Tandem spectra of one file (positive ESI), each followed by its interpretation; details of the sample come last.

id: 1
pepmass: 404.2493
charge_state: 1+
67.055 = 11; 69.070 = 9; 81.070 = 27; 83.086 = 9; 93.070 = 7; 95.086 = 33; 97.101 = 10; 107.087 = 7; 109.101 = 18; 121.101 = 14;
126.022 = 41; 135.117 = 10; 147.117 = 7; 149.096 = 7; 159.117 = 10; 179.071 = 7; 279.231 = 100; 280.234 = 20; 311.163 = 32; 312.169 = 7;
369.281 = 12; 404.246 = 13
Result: Fragments with one fitting formula: 159.117 C12H15+, 147.117 C11H15+, 135.117 C10H15+, 121.101 C9H13+, 109.101 C8H13+, 107.087 C8H11+, 97.101 C7H13+, 95.086 C7H11+, 93.070 C7H9+, 83.086 C6H11+, 81.070 C6H9+, 69.070 C5H9+, 67.055 C5H7+. tR 5.0 min.

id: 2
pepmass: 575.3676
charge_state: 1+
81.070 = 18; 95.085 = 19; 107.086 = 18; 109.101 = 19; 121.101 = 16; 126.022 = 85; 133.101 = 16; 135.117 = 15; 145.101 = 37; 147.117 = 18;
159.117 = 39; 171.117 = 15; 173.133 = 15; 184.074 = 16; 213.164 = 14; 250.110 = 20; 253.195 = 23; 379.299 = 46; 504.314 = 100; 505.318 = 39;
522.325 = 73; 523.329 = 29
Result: Tentatively CC(CCCC(C)C1CCC2C3C(O)CC4CC(O)CCC4(C)C3CC(O)C12C)C(=O)NCCS(=O)(=O)O or a related isomer (C29H51NO7S, [M+NH4]+). Class: Steroids and steroid derivatives. tR 4.2 min.
Peak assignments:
- m/z 522.325 C29H48NO5S+
- m/z 504.314 C29H46NO4S+
- m/z 253.195 C19H25+
- m/z 250.110 C10H20NO4S+
- m/z 213.164 C16H21+
- m/z 184.074 C9H12O4+•
- m/z 173.133 C13H17+
- m/z 171.117 C13H15+
- m/z 159.117 C12H15+
- m/z 147.117 C11H15+
- m/z 145.101 C11H13+
- m/z 135.117 C10H15+
- m/z 133.101 C10H13+
- m/z 126.022 C2H8NO3S+
- m/z 121.101 C9H13+
- m/z 109.101 C8H13+
- m/z 107.086 C8H11+
- m/z 95.085 C7H11+
- m/z 81.070 C6H9+
Structure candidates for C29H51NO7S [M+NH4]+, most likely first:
- CC(CCCC(C)C1CCC2C3C(O)CC4CC(O)CCC4(C)C3CC(O)C12C)C(=O)NCCS(=O)(=O)O, p=27%
- CC(CCCC(C)C1CCC2C3C(O)CC4CC(O)CC(O)C4(C)C3CCC12C)C(=O)NCCS(=O)(=O)O, p=3%
- none of these, p=70%

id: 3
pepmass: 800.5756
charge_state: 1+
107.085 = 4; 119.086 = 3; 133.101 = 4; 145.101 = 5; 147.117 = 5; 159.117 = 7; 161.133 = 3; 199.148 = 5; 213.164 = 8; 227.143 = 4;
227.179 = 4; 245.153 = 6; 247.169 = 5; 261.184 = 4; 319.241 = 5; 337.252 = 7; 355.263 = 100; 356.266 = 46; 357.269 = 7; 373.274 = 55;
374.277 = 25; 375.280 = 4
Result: Ion formula probably C40H82NO14+. The call may need more than this one scan. tR 4.3 min.
Peak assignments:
- m/z 373.274 C24H37O3+
- m/z 355.263 C24H35O2+
- m/z 337.252 C24H33O+
- m/z 319.241 C24H31+
- m/z 247.169 C16H23O2+
- m/z 245.153 C16H21O2+
- m/z 213.164 C16H21+
- m/z 199.148 C15H19+
- m/z 159.117 C12H15+
- m/z 147.117 C11H15+
- m/z 145.101 C11H13+
- m/z 107.085 C8H11+
Structure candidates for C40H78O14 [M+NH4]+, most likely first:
- CCCCCCCCCCCCCCCC(=O)OCCOCCOCCOCCOCCOCCOCCOCCOCCOCCOCCOC(C)=O, p=24%
- CCCCCCCCCCCCCCCC(=O)OCCOCCOCCOCCOCCOCCOCCOCCOCCOCCOCCC(=O)OC, p=5%
- none of these, p=71%

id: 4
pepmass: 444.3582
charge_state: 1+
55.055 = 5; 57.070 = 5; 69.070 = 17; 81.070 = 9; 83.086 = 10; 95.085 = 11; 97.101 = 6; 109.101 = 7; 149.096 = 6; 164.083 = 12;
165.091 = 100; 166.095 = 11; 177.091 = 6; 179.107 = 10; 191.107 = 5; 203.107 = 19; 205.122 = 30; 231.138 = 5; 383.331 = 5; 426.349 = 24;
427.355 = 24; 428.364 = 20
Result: Ion formula C29H47O3+; adduct and structure open. Class: Prenol lipids. What was isolated is the M+1 isotope of that ion. tR 5.9 min.

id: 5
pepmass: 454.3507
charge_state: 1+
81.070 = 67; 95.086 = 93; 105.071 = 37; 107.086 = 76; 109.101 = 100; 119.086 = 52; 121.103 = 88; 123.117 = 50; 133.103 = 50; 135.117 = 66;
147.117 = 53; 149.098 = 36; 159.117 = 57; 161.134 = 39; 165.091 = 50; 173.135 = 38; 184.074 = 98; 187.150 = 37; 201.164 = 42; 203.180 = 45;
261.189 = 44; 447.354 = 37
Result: Fragments with one fitting formula: 159.117 C12H15+, 147.117 C11H15+, 135.117 C10H15+, 123.117 C9H15+, 119.086 C9H11+, 109.101 C8H13+, 107.086 C8H11+, 105.071 C8H9+, 95.086 C7H11+, 81.070 C6H9+. tR 4.6 min.

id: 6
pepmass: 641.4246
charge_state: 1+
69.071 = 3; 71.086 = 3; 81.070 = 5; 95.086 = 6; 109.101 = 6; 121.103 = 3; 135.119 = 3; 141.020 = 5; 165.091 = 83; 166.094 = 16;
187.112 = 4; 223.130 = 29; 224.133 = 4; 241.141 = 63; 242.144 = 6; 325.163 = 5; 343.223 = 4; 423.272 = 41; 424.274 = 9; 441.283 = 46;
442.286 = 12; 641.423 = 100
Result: Fragments with one fitting formula: 109.101 C8H13+, 95.086 C7H11+, 81.070 C6H9+. tR 5.5 min.

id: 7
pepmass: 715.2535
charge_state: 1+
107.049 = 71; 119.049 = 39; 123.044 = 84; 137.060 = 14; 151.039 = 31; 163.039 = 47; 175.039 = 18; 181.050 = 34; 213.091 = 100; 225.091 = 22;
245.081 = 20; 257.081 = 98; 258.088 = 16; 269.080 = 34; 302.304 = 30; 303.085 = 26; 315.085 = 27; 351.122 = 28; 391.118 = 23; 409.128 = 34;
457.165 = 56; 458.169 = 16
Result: Ion formula probably C43H39O10+. tR 4.9 min.
Peak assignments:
- m/z 457.165 C28H25O6+
- m/z 409.128 C23H21O7+
- m/z 391.118 C23H19O6+
- m/z 351.122 C21H19O5+
- m/z 315.085 C17H15O6+
- m/z 303.085 C16H15O6+
- m/z 269.080 C16H13O4+
- m/z 258.088 C15H14O4+•
- m/z 257.081 C15H13O4+
- m/z 245.081 C14H13O4+
- m/z 225.091 C15H13O2+
- m/z 213.091 C14H13O2+
- m/z 181.050 C9H9O4+
- m/z 175.039 C10H7O3+
- m/z 163.039 C9H7O3+
- m/z 151.039 C8H7O3+
- m/z 137.060 C8H9O2+
- m/z 123.044 C7H7O2+
- m/z 119.049 C8H7O+
- m/z 107.049 C7H7O+

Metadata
Species: Mus musculus
Acquired on: Q-Exactive
Preparation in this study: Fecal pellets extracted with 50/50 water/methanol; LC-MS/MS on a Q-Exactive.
Run details: material: feces; genotype: LDLR knockout; extract: 50/50 water/methanol; dose: 4 weeks; treatment: intermittent hypoxia (IHH); cage: 10; setting: In chamber; time: collection 5; latitude and longitude as deposited: 32.84 N, 117.26 W; medium: high-fat diet
Study: Mouse Fecal Metabolites
Accession: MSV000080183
